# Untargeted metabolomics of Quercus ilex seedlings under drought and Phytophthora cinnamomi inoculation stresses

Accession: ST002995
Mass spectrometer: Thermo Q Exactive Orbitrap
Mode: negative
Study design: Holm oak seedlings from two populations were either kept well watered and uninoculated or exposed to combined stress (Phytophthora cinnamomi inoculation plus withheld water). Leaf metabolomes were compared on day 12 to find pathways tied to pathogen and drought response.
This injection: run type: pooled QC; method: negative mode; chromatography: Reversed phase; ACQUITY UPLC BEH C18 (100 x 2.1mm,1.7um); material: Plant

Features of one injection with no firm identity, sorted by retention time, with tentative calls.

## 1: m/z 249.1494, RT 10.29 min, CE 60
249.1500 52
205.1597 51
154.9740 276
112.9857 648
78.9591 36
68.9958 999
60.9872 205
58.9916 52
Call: Tentative composition C15H21O3-. The call may need more than this one scan. Some main peaks are unassigned, so the spectrum may be mixed. The spectrum may be mixed.

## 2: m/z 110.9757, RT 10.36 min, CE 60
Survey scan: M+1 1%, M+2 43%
110.9759 999 [CH3O4S- (precursor)]
95.9524 112
80.9652 47 [HO3S- loss of CH2O]
79.9575 572
78.9592 36
Call: [M-H]- of CH4O4S, probably Methyl bisulfate, COS(=O)(=O)O. Confidence 0.81.
Ranked candidates for CH4O4S [M-H]-: Methyl bisulfate, COS(=O)(=O)O: 0.81; not listed: 0.19

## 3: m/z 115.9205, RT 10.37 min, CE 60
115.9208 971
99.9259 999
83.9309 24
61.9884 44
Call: Reads as inorganic or metal-containing ion. Confidence 0.80.

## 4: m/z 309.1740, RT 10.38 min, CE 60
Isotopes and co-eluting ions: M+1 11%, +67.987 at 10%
309.1747 424 [C14H29O5S- (precursor)]
122.9757 29
96.9602 999 [HO4S-]
95.9524 105
79.9575 272
Call: [M-H]- of C14H30O5S; probably C12-ae1s (tentative), CCCCCCCCCCCCOCCOS(=O)(=O)O or a near isomer. Confidence 0.81.
Ranked candidates for C14H30O5S [M-H]-: C12-ae1s (tentative), CCCCCCCCCCCCOCCOS(=O)(=O)O: 0.81; not listed: 0.19

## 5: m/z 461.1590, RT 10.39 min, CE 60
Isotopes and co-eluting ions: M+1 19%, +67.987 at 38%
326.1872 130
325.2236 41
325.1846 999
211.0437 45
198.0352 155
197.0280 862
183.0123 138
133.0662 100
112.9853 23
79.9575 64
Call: Ranked ion formulas (unconfirmed): C21H26N4O6P- (77% of fragment height). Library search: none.

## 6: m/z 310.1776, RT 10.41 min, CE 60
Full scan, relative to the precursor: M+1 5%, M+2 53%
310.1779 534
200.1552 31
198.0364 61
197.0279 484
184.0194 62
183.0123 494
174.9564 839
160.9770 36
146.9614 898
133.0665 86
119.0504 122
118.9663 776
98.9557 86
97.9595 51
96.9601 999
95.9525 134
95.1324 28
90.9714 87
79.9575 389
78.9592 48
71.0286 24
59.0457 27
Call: The ion is C14H29O5S-. The selected precursor is its M+1 isotope peak.

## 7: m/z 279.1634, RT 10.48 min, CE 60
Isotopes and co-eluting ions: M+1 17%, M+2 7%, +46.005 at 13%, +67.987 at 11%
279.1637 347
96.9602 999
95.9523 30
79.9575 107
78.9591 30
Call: Likely calcium adduct ion: CaC15H27O2-. Confidence 0.83.

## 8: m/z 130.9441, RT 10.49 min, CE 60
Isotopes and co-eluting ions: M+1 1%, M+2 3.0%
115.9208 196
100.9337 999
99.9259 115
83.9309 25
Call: Reads as inorganic or metal-containing ion. Confidence 0.80.

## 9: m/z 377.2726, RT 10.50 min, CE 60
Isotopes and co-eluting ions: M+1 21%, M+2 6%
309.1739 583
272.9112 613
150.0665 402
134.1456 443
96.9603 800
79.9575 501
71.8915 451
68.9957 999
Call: Tentative composition C20H41O4S-. Some main peaks are unassigned, so the spectrum may be mixed.

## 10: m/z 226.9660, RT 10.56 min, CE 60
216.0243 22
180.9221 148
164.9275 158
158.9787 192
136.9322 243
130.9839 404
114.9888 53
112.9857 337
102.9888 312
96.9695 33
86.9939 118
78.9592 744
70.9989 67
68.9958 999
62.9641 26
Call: Reads as inorganic or metal-containing ion. Confidence 0.80. The spectrum may be mixed.

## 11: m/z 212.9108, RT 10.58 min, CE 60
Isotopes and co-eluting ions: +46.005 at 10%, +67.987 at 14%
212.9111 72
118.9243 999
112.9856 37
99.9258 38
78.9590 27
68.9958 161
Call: Reads as inorganic or metal-containing ion. Confidence 0.80.

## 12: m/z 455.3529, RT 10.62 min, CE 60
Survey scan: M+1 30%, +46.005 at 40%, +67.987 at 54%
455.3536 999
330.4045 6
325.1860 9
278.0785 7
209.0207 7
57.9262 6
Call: Tentative composition C30H47O3-.

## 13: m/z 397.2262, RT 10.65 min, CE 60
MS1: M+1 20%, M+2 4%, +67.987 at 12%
397.2267 601 [C18H37O7S- (precursor)]
122.9761 46 [C2H3O4S-]
96.9602 999 [HO4S-]
95.9524 113
80.9651 23
79.9574 344
Call: Tentatively 2-[2-(2-dodecoxyethoxy)ethoxy]ethyl hydrogen sulfate, CCCCCCCCCCCCOCCOCCOCCOS(=O)(=O)O or a related isomer (C18H38O7S, [M-H]-). Confidence 0.59.
Ranked candidates for C18H38O7S [M-H]-: 2-[2-(2-dodecoxyethoxy)ethoxy]ethyl hydrogen sulfate, CCCCCCCCCCCCOCCOCCOCCOS(=O)(=O)O: 0.59; not listed: 0.41

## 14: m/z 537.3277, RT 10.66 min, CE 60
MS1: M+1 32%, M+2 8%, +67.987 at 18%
425.3228 89
299.9595 74
255.2334 999 [C16H31O2-]
244.3100 76
219.1376 75
97.9799 63
58.0052 57
Call: A weak lead: MGMG 16:0, C25H48O9, [M+HCOO]-. Confidence 0.61.

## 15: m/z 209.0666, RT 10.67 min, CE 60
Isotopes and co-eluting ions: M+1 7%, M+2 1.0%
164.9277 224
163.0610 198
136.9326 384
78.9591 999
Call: Tentative composition C7H13O7-. Some main peaks are unassigned, so the spectrum may be mixed.

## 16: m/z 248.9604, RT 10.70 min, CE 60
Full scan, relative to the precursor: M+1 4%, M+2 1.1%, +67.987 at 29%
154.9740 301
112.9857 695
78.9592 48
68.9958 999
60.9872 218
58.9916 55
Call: Reads as inorganic or metal-containing ion. Confidence 0.80.

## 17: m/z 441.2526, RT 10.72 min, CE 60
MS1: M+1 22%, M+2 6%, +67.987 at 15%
441.2534 630 [C20H41O8S- (precursor)]
174.9558 28
146.9613 34
122.9756 42 [C2H3O4S-]
96.9602 999 [HO4S-]
95.9525 104
79.9575 347
Call: Tentatively CCCCCCCCCCCCOCCOCCOCCOCCOS(=O)(=O)O or a related isomer (C20H42O8S, [M-H]-). Confidence 0.58.
Ranked candidates for C20H42O8S [M-H]-: CCCCCCCCCCCCOCCOCCOCCOCCOS(=O)(=O)O: 0.58; not listed: 0.42

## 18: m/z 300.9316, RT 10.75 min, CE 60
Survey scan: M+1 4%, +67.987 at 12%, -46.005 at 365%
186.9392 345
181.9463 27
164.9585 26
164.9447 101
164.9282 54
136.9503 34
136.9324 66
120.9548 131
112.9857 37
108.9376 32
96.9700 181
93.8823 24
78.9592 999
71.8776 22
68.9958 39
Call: Reads as inorganic or metal-containing ion. Confidence 0.80.

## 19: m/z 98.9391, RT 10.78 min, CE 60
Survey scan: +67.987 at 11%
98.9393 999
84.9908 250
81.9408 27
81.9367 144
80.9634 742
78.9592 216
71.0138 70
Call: Reads as inorganic or metal-containing ion. Confidence 0.80.
